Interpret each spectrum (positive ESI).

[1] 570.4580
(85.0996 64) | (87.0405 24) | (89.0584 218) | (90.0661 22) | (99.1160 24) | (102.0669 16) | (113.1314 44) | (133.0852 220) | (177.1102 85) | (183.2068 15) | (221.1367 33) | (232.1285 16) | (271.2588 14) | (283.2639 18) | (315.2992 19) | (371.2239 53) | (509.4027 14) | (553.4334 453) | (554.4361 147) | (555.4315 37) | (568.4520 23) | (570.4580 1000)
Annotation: Ion formula probably C29H64NO9+. This spectrum alone may not be enough to confirm it. Retention time: 6.5 min.

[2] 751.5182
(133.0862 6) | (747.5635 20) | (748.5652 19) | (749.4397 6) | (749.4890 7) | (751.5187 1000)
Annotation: Ion formula probably C37H76NaO13+. This ion alone may not settle the call. Retention time: 6.5 min.

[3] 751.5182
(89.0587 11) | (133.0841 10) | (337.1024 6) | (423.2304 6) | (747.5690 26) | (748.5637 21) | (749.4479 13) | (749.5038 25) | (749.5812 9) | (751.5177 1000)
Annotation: Ion formula C37H76NaO13+; adduct and structure open. This ion alone may not settle the call. Retention time: 6.4 min.

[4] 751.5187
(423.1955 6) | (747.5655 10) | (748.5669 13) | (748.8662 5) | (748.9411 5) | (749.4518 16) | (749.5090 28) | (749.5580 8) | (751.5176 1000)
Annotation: Ion formula probably C37H76NaO13+. This ion alone may not settle the call. Retention time: 6.4 min.

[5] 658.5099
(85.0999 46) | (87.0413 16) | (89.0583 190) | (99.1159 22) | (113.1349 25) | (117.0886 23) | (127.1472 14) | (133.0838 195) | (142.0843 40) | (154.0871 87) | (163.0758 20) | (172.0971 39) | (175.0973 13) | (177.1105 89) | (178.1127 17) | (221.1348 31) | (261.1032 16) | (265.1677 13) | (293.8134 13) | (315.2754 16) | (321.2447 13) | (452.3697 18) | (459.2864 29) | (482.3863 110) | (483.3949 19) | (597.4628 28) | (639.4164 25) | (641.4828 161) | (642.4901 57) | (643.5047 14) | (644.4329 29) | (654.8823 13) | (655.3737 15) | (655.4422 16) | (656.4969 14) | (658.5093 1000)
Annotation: Ion formula probably C33H72NO11+. This scan alone may not settle the call. Retention time: 6.5 min.

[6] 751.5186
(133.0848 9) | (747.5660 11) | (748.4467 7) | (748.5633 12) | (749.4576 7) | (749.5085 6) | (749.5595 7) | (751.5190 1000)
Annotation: Ion formula probably C37H76NaO13+. This ion alone may not settle the call. Retention time: 6.5 min.

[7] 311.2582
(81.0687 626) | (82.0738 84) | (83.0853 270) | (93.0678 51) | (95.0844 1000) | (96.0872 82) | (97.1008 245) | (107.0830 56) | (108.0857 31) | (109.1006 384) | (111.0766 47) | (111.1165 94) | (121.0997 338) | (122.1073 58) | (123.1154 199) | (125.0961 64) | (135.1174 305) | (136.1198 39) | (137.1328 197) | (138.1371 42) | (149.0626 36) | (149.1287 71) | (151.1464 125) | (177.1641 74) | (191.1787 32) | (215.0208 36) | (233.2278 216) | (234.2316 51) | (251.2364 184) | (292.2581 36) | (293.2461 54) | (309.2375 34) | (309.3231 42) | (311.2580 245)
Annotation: Ion formula C19H35O3+; adduct and structure open. This scan alone may not settle the call. Retention time: 6.4 min.

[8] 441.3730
(95.0845 124) (C7H11+) | (109.0999 99) | (111.0798 102) (C7H11O+) | (119.0849 83) (C9H11+) | (121.0999 96) | (123.1163 65) (C9H15+) | (133.1000 81) | (135.1166 125) (C10H15+) | (147.1163 93) (C11H15+) | (149.1320 111) (C11H17+) | (159.1155 55) | (161.1326 131) (C12H17+) | (163.1482 169) (C12H19+) | (173.1327 65) (C13H17+) | (175.1473 112) (C13H19+) | (177.1636 120) (C13H21+) | (187.1471 59) (C14H19+) | (189.1630 102) (C14H21+) | (191.1790 71) (C14H23+) | (193.1575 98) (C13H21O+) | (195.1742 108) (C13H23O+) | (201.1637 109) (C15H21+) | (203.1796 212) (C15H23+) | (207.1740 139) (C14H23O+) | (215.1790 156) (C16H23+) | (217.1945 109) (C16H25+) | (219.1748 128) (C15H23O+) | (221.1896 218) (C15H25O+) | (229.1952 102) (C17H25+) | (233.1904 153) (C16H25O+) | (247.2064 157) (C17H27O+) | (275.2378 66) (C19H31O+) | (411.3603 50) (C29H47O+) | (423.3629 711) (C30H47O+) | (424.3665 199) | (441.3730 1000) (precursor)
Annotation: [M+H]+ of C30H48O2; a weak lead is Soyaspongenol C, CC1(C)C=CC2(C)CCC3(C)C(=CCC4C5(C)CCC(O)C(C)(CO)C5CCC43C)C2C1 or something close to it. Retention time: 6.5 min.
Possible structures for C30H48O2 [M+H]+ (probability): Soyaspongenol C, CC1(C)C=CC2(C)CCC3(C)C(=CCC4C5(C)CCC(O)C(C)(CO)C5CCC43C)C2C1 (0.27); CC1(C)CCC23CCC4(C)C(CCC5C6(C)CC(=O)CC(C)(C)C6CCC54C)C2C1OC3 (0.11); allobetulone, CC1(C)CCC23CCC4(C)C(CCC5C6(C)CCC(=O)C(C)(C)C6CCC54C)C2C1OC3 (0.08); something else (0.54)

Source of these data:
Organism or sample type: Homo sapiens
Acquired on: maXis
Preparation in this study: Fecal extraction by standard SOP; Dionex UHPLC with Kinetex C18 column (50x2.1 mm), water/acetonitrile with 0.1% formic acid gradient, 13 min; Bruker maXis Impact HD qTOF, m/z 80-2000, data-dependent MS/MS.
Material: feces
Study: Danone fermentation study
